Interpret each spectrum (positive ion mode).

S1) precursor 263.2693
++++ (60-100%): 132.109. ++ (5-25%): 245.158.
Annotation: Ion formula probably C14H35N2O2+. This scan alone may not settle the call. Much of the strong signal is not assigned to this ion. Eluted at 778 s.

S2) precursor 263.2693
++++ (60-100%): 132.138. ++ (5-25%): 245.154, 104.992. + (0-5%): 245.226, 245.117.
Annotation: Ion formula probably C14H35N2O2+. Eluted at 777 s.
Fragment ions: 132.138 C7H18NO+

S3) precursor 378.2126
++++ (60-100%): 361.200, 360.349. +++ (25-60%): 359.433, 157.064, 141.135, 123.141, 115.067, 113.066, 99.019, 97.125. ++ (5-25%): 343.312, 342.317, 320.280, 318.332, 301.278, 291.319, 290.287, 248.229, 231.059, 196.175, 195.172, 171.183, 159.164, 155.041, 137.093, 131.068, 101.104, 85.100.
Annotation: Fragments with one fitting formula: 99.019 C3H3N2O2+. Eluted at 779 s.

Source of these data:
Sample origin: Homo sapiens
Mass spectrometer: LTQ Velos ETD
Study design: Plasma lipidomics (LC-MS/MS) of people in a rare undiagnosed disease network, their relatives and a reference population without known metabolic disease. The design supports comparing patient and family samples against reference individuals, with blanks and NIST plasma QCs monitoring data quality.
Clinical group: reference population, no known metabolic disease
Method: LC-MS/MS lipidomics positive mode
Material: blood plasma
Title: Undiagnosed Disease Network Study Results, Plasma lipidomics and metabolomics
